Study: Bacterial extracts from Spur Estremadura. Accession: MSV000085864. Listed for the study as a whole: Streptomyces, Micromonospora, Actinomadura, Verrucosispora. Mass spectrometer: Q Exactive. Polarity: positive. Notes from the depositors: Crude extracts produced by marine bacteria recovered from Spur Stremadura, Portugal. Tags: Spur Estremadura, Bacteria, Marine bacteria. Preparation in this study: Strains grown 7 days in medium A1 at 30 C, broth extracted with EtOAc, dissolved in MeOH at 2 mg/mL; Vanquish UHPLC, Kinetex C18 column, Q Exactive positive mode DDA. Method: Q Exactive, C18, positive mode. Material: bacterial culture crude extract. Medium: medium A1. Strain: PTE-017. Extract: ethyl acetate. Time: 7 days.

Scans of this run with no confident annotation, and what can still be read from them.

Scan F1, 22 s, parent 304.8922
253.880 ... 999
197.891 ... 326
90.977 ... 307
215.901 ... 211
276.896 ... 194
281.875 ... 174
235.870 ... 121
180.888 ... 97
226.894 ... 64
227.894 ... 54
Reads as inorganic or metal-containing ion. (p = 0.80)

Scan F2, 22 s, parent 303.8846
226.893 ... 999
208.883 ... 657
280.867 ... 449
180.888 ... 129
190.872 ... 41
Reads as inorganic or metal-containing ion. (p = 0.80)

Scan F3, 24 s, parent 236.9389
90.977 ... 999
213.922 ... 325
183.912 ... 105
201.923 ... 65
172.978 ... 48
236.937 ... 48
Reads as inorganic or metal-containing ion. (p = 0.80)

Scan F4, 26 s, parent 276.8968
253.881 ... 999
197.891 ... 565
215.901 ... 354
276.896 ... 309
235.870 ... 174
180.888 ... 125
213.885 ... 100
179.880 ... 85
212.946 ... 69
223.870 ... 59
Reads as inorganic or metal-containing ion. (p = 0.80)

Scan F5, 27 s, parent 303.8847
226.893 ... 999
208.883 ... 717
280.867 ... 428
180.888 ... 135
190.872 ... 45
Reads as inorganic or metal-containing ion. (p = 0.80)

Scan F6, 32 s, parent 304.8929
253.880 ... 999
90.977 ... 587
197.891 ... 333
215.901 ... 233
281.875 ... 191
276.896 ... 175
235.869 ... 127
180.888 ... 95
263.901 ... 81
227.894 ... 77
Reads as inorganic or metal-containing ion. (p = 0.80)

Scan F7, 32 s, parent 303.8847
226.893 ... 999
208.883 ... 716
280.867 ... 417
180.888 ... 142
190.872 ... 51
Reads as inorganic or metal-containing ion. (p = 0.80)

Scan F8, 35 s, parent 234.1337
87.045 ... 999 C4H7O2+
234.133 ... 256 C10H20NO5+ (precursor)
174.112 ... 246 C8H16NO3+ (C2H4O2 lost)
[M+H]+ of C10H19NO5; best candidate, uncertain: 2-[2-acetyloxyethyl(2-hydroxyethyl)amino]ethyl acetate, CC(=O)OCCN(CCO)CCOC(C)=O. Class: Carboxylic acids and derivatives. (p = 0.64).
Structure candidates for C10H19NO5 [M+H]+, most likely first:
- 2-[2-acetyloxyethyl(2-hydroxyethyl)amino]ethyl acetate, CC(=O)OCCN(CCO)CCOC(C)=O (0.64)
- not listed (0.36)

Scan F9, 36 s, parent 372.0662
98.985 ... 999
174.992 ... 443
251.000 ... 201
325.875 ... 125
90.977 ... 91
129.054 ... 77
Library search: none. Formula candidates: C9H20NNaO11P+ 0.34.

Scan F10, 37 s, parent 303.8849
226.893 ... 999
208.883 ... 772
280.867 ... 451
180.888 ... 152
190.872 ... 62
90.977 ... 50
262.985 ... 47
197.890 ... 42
Reads as inorganic or metal-containing ion. (p = 0.80)

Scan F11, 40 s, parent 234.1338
87.045 ... 999 C4H7O2+
234.133 ... 274 C10H20NO5+ (precursor)
174.112 ... 272 C8H16NO3+ (C2H4O2 lost)
[M+H]+ of C10H19NO5; best candidate, uncertain: 2-[2-acetyloxyethyl(2-hydroxyethyl)amino]ethyl acetate, CC(=O)OCCN(CCO)CCOC(C)=O. Class: Carboxylic acids and derivatives. (p = 0.64).
Structure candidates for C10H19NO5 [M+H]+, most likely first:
- 2-[2-acetyloxyethyl(2-hydroxyethyl)amino]ethyl acetate, CC(=O)OCCN(CCO)CCOC(C)=O (0.64)
- not listed (0.36)

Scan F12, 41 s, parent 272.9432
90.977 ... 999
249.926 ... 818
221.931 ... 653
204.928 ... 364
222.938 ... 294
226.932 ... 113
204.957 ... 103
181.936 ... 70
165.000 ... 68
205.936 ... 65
Reads as inorganic or metal-containing ion. (p = 0.80)

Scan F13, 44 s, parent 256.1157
256.115 ... 999 C10H19NNaO5+ (precursor)
174.112 ... 859 C8H16NO3+ (C2H3NaO2 lost)
87.045 ... 383 C4H7O2+
90.977 ... 39
88.076 ... 37 C4H10NO+
Likely 2-[2-acetyloxyethyl(2-hydroxyethyl)amino]ethyl acetate, CC(=O)OCCN(CCO)CCOC(C)=O (C10H19NO5, [M+Na]+). (p = 0.79).
Structure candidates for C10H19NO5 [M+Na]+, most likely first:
- 2-[2-acetyloxyethyl(2-hydroxyethyl)amino]ethyl acetate, CC(=O)OCCN(CCO)CCOC(C)=O (0.79)
- not listed (0.21)

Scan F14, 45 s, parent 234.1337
87.044 ... 999 C4H7O2+
174.112 ... 271 C8H16NO3+ (C2H4O2 lost)
234.133 ... 250 C10H20NO5+ (precursor)
[M+H]+ of C10H19NO5; best candidate, uncertain: 2-[2-acetyloxyethyl(2-hydroxyethyl)amino]ethyl acetate, CC(=O)OCCN(CCO)CCOC(C)=O. Class: Carboxylic acids and derivatives. (p = 0.64).
Structure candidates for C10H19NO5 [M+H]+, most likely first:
- 2-[2-acetyloxyethyl(2-hydroxyethyl)amino]ethyl acetate, CC(=O)OCCN(CCO)CCOC(C)=O (0.64)
- not listed (0.36)

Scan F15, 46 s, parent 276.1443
87.045 ... 999 C4H7O2+
276.144 ... 213 C12H22NO6+ (precursor)
216.123 ... 211 C10H18NO4+ (C2H4O2 lost)
Likely 2-[bis(2-acetyloxyethyl)amino]ethyl acetate, CC(=O)OCCN(CCOC(C)=O)CCOC(C)=O (C12H21NO6, [M+H]+). Class: Carboxylic acids and derivatives. (p = 0.76).
Structure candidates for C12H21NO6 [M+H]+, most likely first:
- 2-[bis(2-acetyloxyethyl)amino]ethyl acetate, CC(=O)OCCN(CCOC(C)=O)CCOC(C)=O (0.76)
- not listed (0.24)

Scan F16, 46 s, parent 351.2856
160.133 ... 999 C8H18NO2+
218.175 ... 900 C11H24NO3+
351.285 ... 487 C17H39N2O5+ (precursor)
142.123 ... 160 C8H16NO+
84.081 ... 72 C5H10N+
102.092 ... 44 C5H12NO+
[M+H]+ of C17H38N2O5; best candidate, uncertain: CC(O)COC(C)CN(CCN(CC(C)O)CC(C)O)CC(C)O. (p = 0.62).
Structure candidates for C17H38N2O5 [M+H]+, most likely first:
- CC(O)COC(C)CN(CCN(CC(C)O)CC(C)O)CC(C)O (0.62)
- not listed (0.38)

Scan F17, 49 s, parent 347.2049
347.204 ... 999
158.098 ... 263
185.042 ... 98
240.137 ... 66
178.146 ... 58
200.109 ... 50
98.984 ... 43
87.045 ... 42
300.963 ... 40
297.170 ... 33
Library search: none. Formula: undetermined. Low-mass fragments fit 87.045 C4H7O2+.

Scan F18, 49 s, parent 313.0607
137.046 ... 999 C5H5N4O+
177.021 ... 763 C6H9O4S+
105.001 ... 131 C3H5O2S+
159.011 ... 112 C6H7O3S+
231.138 ... 80
313.059 ... 76 C11H13N4O5S+ (precursor)
Ion C11H13N4O5S+, likely [M+H]+ of C11H12N4O5S; structure open. (p = 0.89)

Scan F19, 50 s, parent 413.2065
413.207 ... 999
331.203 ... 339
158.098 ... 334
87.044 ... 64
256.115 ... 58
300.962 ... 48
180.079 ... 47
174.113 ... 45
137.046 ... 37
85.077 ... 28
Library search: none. Formula: undetermined. Low-mass fragments fit 174.113 C8H16NO3+, 87.044 C4H7O2+, 85.077 C4H9N2+.

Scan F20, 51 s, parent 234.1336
87.044 ... 999 C4H7O2+
174.112 ... 277 C8H16NO3+ (C2H4O2 lost)
234.133 ... 266 C10H20NO5+ (precursor)
[M+H]+ of C10H19NO5; best candidate, uncertain: 2-[2-acetyloxyethyl(2-hydroxyethyl)amino]ethyl acetate, CC(=O)OCCN(CCO)CCOC(C)=O. Class: Carboxylic acids and derivatives. (p = 0.64).
Structure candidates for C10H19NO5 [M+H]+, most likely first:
- 2-[2-acetyloxyethyl(2-hydroxyethyl)amino]ethyl acetate, CC(=O)OCCN(CCO)CCOC(C)=O (0.64)
- not listed (0.36)

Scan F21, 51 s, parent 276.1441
87.045 ... 999 C4H7O2+
276.144 ... 221 C12H22NO6+ (precursor)
216.123 ... 207 C10H18NO4+ (C2H4O2 lost)
Likely 2-[bis(2-acetyloxyethyl)amino]ethyl acetate, CC(=O)OCCN(CCOC(C)=O)CCOC(C)=O (C12H21NO6, [M+H]+). Class: Carboxylic acids and derivatives. (p = 0.76).
Structure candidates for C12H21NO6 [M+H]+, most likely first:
- 2-[bis(2-acetyloxyethyl)amino]ethyl acetate, CC(=O)OCCN(CCOC(C)=O)CCOC(C)=O (0.76)
- not listed (0.24)

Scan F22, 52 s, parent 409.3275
218.175 ... 999 C11H24NO3+
160.133 ... 525 C8H18NO2+
409.327 ... 428 C20H45N2O6+ (precursor)
276.217 ... 292 C14H30NO4+
142.123 ... 191 C8H16NO+
363.059 ... 87
265.023 ... 51
84.081 ... 49 C5H10N+
247.012 ... 42
102.092 ... 42 C5H12NO+
Ion C20H45N2O6+, likely [M+H]+ of C20H44N2O6; structure open. (p = 0.82).
Structure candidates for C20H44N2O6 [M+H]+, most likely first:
- CC(O)COC(C)CN(CCN(CC(C)O)CC(C)OCC(C)O)CC(C)O (in silico) (0.10)
- not listed (0.90)

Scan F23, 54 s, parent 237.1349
237.136 ... 999 C11H17N4O2+ (precursor)
209.140 ... 281 C10H17N4O+ (CO lost)
87.045 ... 231 C4H7O2+
110.072 ... 219 C5H8N3+
88.048 ... 146
122.072 ... 128 C6H8N3+
166.061 ... 123 C7H8N3O2+ (C4H9N lost)
90.977 ... 92
192.981 ... 89
159.102 ... 82
Composition C11H17N4O2+; not identified further. This scan alone may not settle the call. (p = 0.95)

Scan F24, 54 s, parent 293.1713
118.086 ... 999 C5H12NO2+
293.171 ... 271 C12H25N2O6+ (precursor)
160.133 ... 216 C8H18NO2+
80.948 ... 90
87.045 ... 77 C4H7O2+
160.097 ... 67 C7H14NO3+
269.959 ... 58
157.966 ... 50
221.938 ... 43
203.928 ... 43
Ion formula probably C12H25N2O6+. Another ion of the same compound would help confirm this. (p = 0.72)

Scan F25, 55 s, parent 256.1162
256.115 ... 999 C10H19NNaO5+ (precursor)
174.112 ... 817 C8H16NO3+ (C2H3NaO2 lost)
87.045 ... 353 C4H7O2+
193.053 ... 169
111.044 ... 160 C6H7O2+
214.997 ... 131
84.960 ... 93
97.029 ... 73 C5H5O2+
187.003 ... 71
164.056 ... 67 C5H10NO5+ (C5H9Na lost)
[M+Na]+ of C10H19NO5; best candidate, uncertain: 2-[2-acetyloxyethyl(2-hydroxyethyl)amino]ethyl acetate, CC(=O)OCCN(CCO)CCOC(C)=O. Class: Carboxylic acids and derivatives. Another ion of the same compound would help confirm this. (p = 0.59)

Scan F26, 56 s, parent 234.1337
87.044 ... 999 C4H7O2+
174.112 ... 281 C8H16NO3+ (C2H4O2 lost)
234.133 ... 276 C10H20NO5+ (precursor)
[M+H]+ of C10H19NO5; best candidate, uncertain: 2-[2-acetyloxyethyl(2-hydroxyethyl)amino]ethyl acetate, CC(=O)OCCN(CCO)CCOC(C)=O. Class: Carboxylic acids and derivatives. (p = 0.64).
Structure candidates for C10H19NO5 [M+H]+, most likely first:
- 2-[2-acetyloxyethyl(2-hydroxyethyl)amino]ethyl acetate, CC(=O)OCCN(CCO)CCOC(C)=O (0.64)
- not listed (0.36)

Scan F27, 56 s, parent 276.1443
87.045 ... 999 C4H7O2+
276.144 ... 217 C12H22NO6+ (precursor)
216.123 ... 188 C10H18NO4+ (C2H4O2 lost)
Likely 2-[bis(2-acetyloxyethyl)amino]ethyl acetate, CC(=O)OCCN(CCOC(C)=O)CCOC(C)=O (C12H21NO6, [M+H]+). Class: Carboxylic acids and derivatives. (p = 0.76).
Structure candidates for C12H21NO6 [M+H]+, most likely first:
- 2-[bis(2-acetyloxyethyl)amino]ethyl acetate, CC(=O)OCCN(CCOC(C)=O)CCOC(C)=O (0.76)
- not listed (0.24)

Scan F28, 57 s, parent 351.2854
160.133 ... 999 C8H18NO2+
218.175 ... 859 C11H24NO3+
351.285 ... 425 C17H39N2O5+ (precursor)
142.123 ... 169 C8H16NO+
84.081 ... 64 C5H10N+
[M+H]+ of C17H38N2O5; best candidate, uncertain: CC(O)COC(C)CN(CCN(CC(C)O)CC(C)O)CC(C)O. (p = 0.62).
Structure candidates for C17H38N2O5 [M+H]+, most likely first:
- CC(O)COC(C)CN(CCN(CC(C)O)CC(C)O)CC(C)O (0.62)
- not listed (0.38)

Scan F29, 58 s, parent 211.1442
211.144 ... 999 C11H19N2O2+ (precursor)
152.070 ... 427 C8H10NO2+ (C3H9N lost)
166.072 ... 155
86.097 ... 147 C5H12N+
183.149 ... 117 C10H19N2O+ (CO lost)
134.060 ... 62 C8H8NO+ (C3H11NO lost)
138.128 ... 51 C9H16N+ (C2H3NO2 lost)
114.091 ... 42 C6H12NO+ (C5H7NO lost)
140.071 ... 42 C7H10NO2+ (C4H9N lost)
98.060 ... 38 C5H8NO+
Tentatively Cyclo(proline-leucine), CC(C)CC1NC(=O)C2CCCN2C1=O or a related isomer (C11H18N2O2, [M+H]+). Class: Carboxylic acids and derivatives. (p = 0.55).
Structure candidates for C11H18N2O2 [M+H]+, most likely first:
- Cyclo(proline-leucine), CC(C)CC1NC(=O)C2CCCN2C1=O (0.35)
- not listed (0.65)

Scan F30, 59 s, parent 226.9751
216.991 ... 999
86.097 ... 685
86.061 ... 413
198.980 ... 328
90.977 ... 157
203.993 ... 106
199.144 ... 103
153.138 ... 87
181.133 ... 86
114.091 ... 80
Reads as metal adduct ion. (p = 0.68)

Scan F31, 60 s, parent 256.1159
256.115 ... 999 C10H19NNaO5+ (precursor)
174.112 ... 764 C8H16NO3+ (C2H3NaO2 lost)
87.045 ... 309 C4H7O2+
127.050 ... 77
214.997 ... 31
88.076 ... 31 C4H10NO+
[M+Na]+ of C10H19NO5; best candidate, uncertain: 2-[2-acetyloxyethyl(2-hydroxyethyl)amino]ethyl acetate, CC(=O)OCCN(CCO)CCOC(C)=O. Class: Carboxylic acids and derivatives. Another ion of the same compound would help confirm this. (p = 0.59)

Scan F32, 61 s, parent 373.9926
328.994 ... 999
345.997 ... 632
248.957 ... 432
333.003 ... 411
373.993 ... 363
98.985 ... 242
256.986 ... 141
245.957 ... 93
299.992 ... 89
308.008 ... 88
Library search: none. Formula candidates: C11H8N3O10S+ 0.41. Mass differences fit CO to 345.997.

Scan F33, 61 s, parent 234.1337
87.044 ... 999 C4H7O2+
174.112 ... 294 C8H16NO3+ (C2H4O2 lost)
234.133 ... 273 C10H20NO5+ (precursor)
[M+H]+ of C10H19NO5; best candidate, uncertain: 2-[2-acetyloxyethyl(2-hydroxyethyl)amino]ethyl acetate, CC(=O)OCCN(CCO)CCOC(C)=O. Class: Carboxylic acids and derivatives. (p = 0.64).
Structure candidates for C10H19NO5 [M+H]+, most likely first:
- 2-[2-acetyloxyethyl(2-hydroxyethyl)amino]ethyl acetate, CC(=O)OCCN(CCO)CCOC(C)=O (0.64)
- not listed (0.36)

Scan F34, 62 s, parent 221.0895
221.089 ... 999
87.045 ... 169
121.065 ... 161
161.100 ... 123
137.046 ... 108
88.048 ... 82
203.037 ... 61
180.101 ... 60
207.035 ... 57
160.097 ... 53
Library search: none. Formula: undetermined. Low-mass fragments fit 160.097 C7H14NO3+, 121.065 C8H9O+, 87.045 C4H7O2+.
